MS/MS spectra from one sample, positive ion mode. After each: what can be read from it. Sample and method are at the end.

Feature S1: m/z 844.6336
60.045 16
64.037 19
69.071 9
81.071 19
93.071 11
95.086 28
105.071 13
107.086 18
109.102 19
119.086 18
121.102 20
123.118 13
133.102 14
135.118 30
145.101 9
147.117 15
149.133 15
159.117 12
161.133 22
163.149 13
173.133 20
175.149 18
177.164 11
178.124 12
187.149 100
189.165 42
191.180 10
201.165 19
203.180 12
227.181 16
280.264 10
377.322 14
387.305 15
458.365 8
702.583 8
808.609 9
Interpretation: Low-mass fragments fit 173.133 C13H17+, 161.133 C12H17+, 119.086 C9H11+, 109.102 C8H13+, 107.086 C8H11+, 95.086 C7H11+, 81.071 C6H9+, 60.045 C2H6NO+. Formula: undetermined. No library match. RT 9.0 min.

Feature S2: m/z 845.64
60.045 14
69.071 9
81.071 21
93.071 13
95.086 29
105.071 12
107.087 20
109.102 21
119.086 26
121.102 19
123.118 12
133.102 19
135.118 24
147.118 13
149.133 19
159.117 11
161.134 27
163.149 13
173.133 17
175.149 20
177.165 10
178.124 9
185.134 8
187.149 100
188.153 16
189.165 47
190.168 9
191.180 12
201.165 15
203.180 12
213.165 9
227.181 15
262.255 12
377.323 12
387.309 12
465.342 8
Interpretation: Low-mass fragments fit 173.133 C13H17+, 161.134 C12H17+, 149.133 C11H17+, 119.086 C9H11+, 109.102 C8H13+, 107.087 C8H11+, 95.086 C7H11+, 81.071 C6H9+. Formula: undetermined. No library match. RT 9.0 min.

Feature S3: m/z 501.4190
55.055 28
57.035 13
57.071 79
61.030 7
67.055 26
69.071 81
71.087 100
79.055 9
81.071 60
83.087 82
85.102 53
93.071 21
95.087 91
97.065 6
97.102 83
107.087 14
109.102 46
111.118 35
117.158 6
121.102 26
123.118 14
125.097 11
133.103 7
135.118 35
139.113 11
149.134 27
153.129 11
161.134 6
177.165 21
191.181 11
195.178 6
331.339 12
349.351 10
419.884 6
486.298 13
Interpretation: Low-mass fragments fit 139.113 C9H15O+, 125.097 C8H13O+, 97.065 C6H9O+, 79.055 C6H7+. Formula: undetermined. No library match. RT 8.5 min.

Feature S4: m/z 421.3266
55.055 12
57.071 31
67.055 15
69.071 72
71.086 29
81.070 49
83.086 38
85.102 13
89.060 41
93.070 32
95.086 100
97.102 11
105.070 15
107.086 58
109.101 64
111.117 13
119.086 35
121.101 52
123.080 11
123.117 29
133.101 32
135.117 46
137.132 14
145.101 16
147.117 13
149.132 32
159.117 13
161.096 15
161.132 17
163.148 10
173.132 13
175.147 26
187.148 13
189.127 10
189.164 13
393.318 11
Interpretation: Low-mass fragments fit 119.086 C9H11+, 109.101 C8H13+, 107.086 C8H11+, 95.086 C7H11+, 89.060 C4H9O2+, 83.086 C6H11+, 81.070 C6H9+, 69.071 C5H9+. Commonly read as 89.060 (polyethylene glycol unit), though other structures fit. Formula: undetermined. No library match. RT 8.3 min.

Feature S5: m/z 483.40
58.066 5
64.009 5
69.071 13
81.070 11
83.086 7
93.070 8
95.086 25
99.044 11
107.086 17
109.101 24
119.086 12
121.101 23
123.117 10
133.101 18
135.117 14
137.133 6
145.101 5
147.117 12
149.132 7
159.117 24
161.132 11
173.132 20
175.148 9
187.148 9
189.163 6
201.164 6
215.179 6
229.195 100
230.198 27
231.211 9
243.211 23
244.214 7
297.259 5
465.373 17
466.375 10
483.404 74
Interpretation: Low-mass fragments fit 173.132 C13H17+, 161.132 C12H17+, 159.117 C12H15+, 119.086 C9H11+, 109.101 C8H13+, 107.086 C8H11+, 95.086 C7H11+, 69.071 C5H9+. Formula: undetermined. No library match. RT 9.1 min.

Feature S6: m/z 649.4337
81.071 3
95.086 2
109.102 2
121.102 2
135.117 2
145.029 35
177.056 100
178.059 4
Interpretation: Formula: undetermined. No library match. RT 8.4 min.

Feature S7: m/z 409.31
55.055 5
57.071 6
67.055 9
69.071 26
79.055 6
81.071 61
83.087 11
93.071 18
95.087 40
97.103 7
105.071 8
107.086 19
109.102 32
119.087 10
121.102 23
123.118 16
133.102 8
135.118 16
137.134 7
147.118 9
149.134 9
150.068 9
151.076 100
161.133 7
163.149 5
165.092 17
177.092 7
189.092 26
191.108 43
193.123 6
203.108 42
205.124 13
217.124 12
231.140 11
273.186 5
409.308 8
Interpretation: Low-mass fragments fit 165.092 C10H13O2+, 161.133 C12H17+, 151.076 C9H11O2+, 119.087 C9H11+, 107.086 C8H11+, 79.055 C6H7+. Formula: undetermined. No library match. RT 8.4 min.

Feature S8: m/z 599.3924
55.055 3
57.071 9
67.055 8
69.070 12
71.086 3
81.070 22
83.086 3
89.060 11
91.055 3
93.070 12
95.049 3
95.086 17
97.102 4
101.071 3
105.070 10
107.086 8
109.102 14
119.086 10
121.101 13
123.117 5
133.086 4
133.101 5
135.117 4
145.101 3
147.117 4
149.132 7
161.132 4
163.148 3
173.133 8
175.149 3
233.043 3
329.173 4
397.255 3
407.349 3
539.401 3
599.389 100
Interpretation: Low-mass fragments fit 119.086 C9H11+, 109.102 C8H13+, 105.070 C8H9+, 95.086 C7H11+, 93.070 C7H9+, 89.060 C4H9O2+, 81.070 C6H9+, 69.070 C5H9+. Commonly read as 89.060 (polyethylene glycol unit), though other structures fit. Formula: undetermined. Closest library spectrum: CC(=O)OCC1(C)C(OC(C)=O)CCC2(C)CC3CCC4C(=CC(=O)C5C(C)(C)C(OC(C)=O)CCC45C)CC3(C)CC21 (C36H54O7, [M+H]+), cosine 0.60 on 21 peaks; too weak to name it. RT 8.3 min.

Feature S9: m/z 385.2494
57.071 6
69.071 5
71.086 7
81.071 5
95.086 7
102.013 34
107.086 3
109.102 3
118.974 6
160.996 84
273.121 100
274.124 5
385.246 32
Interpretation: Low-mass fragments fit 95.086 C7H11+, 81.071 C6H9+, 71.086 C5H11+, 57.071 C4H9+. Formula: undetermined. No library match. RT 8.5 min.

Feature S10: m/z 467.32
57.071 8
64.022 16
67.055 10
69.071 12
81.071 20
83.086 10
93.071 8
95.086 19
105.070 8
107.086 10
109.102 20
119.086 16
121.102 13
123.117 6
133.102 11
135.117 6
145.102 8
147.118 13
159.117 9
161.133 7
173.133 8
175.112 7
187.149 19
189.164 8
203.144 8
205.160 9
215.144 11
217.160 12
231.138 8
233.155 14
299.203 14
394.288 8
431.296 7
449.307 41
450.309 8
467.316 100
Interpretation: Low-mass fragments fit 119.086 C9H11+, 109.102 C8H13+, 107.086 C8H11+, 95.086 C7H11+, 83.086 C6H11+, 81.071 C6H9+, 69.071 C5H9+, 67.055 C5H7+. Formula: undetermined. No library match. RT 8.2 min.

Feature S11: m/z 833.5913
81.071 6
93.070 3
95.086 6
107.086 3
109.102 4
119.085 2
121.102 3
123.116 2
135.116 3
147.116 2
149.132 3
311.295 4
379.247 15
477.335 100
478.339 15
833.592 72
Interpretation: Low-mass fragments fit 95.086 C7H11+, 81.071 C6H9+. Formula: undetermined. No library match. RT 8.7 min.

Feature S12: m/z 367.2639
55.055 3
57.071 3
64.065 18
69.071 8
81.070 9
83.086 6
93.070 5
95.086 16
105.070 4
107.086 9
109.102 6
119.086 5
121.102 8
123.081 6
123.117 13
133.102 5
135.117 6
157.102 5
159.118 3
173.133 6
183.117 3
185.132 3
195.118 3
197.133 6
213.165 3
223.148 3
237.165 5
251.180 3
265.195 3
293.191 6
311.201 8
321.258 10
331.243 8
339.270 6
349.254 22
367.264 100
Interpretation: Low-mass fragments fit 173.133 C13H17+, 123.081 C8H11O+, 109.102 C8H13+, 107.086 C8H11+, 95.086 C7H11+, 83.086 C6H11+, 81.070 C6H9+, 69.071 C5H9+. Formula: undetermined. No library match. RT 8.6 min.

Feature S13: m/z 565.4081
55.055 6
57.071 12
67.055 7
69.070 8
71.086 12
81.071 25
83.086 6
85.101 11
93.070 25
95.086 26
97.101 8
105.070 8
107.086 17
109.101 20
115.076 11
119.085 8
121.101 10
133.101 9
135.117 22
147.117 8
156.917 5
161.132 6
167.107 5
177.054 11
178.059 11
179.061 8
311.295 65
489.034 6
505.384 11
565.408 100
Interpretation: Low-mass fragments fit 109.101 C8H13+, 107.086 C8H11+, 95.086 C7H11+, 93.070 C7H9+, 85.101 C6H13+, 81.071 C6H9+, 71.086 C5H11+, 57.071 C4H9+. Formula: undetermined. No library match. RT 8.7 min.

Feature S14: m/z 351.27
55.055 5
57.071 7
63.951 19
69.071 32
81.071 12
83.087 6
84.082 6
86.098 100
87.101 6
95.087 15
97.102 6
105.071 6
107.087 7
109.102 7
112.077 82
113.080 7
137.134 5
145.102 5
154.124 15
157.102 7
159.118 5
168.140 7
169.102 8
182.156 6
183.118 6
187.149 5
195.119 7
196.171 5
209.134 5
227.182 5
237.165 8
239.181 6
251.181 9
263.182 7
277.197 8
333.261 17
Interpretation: Low-mass fragments fit 109.102 C8H13+, 97.102 C7H13+. Formula: undetermined. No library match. RT 8.5 min.

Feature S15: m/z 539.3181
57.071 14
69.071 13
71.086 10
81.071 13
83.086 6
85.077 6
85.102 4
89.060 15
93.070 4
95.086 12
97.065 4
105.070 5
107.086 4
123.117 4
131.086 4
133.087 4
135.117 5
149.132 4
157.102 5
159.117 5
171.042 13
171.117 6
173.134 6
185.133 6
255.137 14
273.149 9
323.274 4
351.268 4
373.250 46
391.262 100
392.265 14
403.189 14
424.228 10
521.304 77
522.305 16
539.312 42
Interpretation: Low-mass fragments fit 95.086 C7H11+, 89.060 C4H9O2+, 85.077 C4H9N2+, 83.086 C6H11+, 81.071 C6H9+, 71.086 C5H11+, 69.071 C5H9+, 57.071 C4H9+. Formula: undetermined. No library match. RT 8.1 min.

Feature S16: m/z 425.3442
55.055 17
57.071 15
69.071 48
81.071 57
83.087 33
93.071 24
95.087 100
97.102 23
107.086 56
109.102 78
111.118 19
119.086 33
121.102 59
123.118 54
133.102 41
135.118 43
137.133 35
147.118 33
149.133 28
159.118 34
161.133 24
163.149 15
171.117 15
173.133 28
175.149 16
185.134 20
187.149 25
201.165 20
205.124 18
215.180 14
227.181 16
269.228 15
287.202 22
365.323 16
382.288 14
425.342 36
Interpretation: Low-mass fragments fit 159.118 C12H15+, 137.133 C10H17+, 119.086 C9H11+, 109.102 C8H13+, 107.086 C8H11+, 95.087 C7H11+, 83.087 C6H11+, 81.071 C6H9+. Formula: undetermined. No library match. RT 8.5 min.

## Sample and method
Organism or sample type: Euphorbiaceae
Acquired on: Q-Exactive Plus
Preparation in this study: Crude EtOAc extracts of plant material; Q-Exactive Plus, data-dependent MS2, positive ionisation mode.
Extract: ethyl acetate
Method: Q-Exactive Plus, ddMS2, positive mode
Material: plant crude extract
Setting: New Caledonia
Title: New Caledonian Euphorbiaceae part1
